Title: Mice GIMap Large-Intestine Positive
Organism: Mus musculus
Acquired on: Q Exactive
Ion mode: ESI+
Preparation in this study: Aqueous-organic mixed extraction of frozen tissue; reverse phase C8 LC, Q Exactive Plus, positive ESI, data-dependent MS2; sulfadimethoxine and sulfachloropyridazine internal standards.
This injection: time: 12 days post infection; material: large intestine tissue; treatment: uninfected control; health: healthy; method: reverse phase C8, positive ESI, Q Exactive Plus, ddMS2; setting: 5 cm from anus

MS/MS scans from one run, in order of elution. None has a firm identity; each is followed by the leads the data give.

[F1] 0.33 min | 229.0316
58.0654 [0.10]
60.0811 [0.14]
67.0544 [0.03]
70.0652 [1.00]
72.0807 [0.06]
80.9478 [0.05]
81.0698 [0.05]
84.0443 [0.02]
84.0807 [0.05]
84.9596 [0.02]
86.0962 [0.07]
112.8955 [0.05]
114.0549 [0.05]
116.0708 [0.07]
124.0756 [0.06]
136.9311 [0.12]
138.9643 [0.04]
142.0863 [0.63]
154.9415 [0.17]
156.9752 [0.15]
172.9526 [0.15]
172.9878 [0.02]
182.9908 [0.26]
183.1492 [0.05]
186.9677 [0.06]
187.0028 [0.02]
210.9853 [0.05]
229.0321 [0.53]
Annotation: Losses from the precursor: C2H6O to 182.9908. Formula: undetermined. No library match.

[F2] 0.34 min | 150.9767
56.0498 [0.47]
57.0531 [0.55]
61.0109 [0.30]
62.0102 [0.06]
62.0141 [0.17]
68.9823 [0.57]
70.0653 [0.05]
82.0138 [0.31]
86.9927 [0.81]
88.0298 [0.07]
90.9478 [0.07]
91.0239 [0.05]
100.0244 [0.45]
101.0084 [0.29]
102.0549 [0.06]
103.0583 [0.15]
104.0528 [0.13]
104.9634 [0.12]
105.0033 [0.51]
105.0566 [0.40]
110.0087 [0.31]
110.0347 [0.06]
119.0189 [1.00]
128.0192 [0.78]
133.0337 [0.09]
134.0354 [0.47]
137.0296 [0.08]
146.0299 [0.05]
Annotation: Formula: undetermined. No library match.

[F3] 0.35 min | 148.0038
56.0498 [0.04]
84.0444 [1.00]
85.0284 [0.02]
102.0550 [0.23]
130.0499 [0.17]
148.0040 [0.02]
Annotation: The ion is C2H7NNaO3S+. Another ion of the same compound would help confirm this. Much of the strong signal is not assigned to this ion.

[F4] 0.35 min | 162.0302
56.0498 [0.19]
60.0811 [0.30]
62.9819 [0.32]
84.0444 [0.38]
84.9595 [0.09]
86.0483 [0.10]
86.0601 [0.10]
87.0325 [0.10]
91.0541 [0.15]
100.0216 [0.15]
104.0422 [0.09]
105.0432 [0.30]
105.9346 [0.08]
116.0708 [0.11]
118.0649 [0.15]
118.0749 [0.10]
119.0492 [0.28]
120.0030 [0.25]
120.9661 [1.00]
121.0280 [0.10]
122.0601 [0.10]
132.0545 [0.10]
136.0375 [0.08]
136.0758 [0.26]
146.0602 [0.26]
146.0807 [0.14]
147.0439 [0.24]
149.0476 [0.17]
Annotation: By mass alone: 91.0541 C7H7+, 86.0601 C4H8NO+, 84.0444 C4H6NO+, 56.0498 C3H6N+. Formula: undetermined. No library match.

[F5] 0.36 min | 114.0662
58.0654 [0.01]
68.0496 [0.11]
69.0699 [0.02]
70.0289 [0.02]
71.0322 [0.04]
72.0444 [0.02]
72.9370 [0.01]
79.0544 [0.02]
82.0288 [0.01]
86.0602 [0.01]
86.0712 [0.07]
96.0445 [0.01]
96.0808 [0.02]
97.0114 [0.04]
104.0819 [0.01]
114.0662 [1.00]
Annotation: The ion is C4H8N3O+.

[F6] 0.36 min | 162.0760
56.0498 [0.13] C3H6N+
57.0338 [0.04] C3H5O+
58.0652 [0.03]
60.0810 [0.75] C3H10N+
84.0444 [0.86] C4H6NO+ loss of C2H6O3
85.0284 [0.40] C4H5O2+ loss of C2H7NO2
102.0914 [0.35]
103.0390 [1.00] C4H7O3+ loss of C2H5NO
116.0706 [0.40] C5H10NO2+ loss of CH2O2
130.0499 [0.20] C5H8NO3+ loss of CH4O
134.0360 [0.03]
145.0494 [0.06] C6H9O4+ loss of NH3
162.0767 [0.06] C6H12NO4+ precursor
Annotation: [M+H]+ of C6H11NO4; best candidate, uncertain: Glutamic acid gamma methyl ester, COC(=O)CCC(N)C(=O)O.
Ranked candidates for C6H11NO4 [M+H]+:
- 0.68 Glutamic acid gamma methyl ester, COC(=O)CCC(N)C(=O)O
- 0.03 methyl glutamate, COC(=O)C(N)CCC(=O)O
- 0.29 other

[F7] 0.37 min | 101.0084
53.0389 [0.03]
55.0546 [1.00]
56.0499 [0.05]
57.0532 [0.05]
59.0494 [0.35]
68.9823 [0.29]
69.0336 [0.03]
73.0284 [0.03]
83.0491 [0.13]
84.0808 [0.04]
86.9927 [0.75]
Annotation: Reads as magnesium adduct ion (MgC2H5O3+). This scan alone may not settle the call.

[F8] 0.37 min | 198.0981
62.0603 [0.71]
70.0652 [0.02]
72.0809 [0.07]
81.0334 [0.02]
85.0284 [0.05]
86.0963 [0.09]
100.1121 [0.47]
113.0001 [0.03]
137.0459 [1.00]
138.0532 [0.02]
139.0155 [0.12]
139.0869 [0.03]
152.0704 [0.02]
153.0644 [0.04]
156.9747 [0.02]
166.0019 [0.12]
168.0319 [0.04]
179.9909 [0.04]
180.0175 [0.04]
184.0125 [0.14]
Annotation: By mass alone: 137.0459 C5H5N4O+, 62.0603 C2H8NO+. Formula: undetermined. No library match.
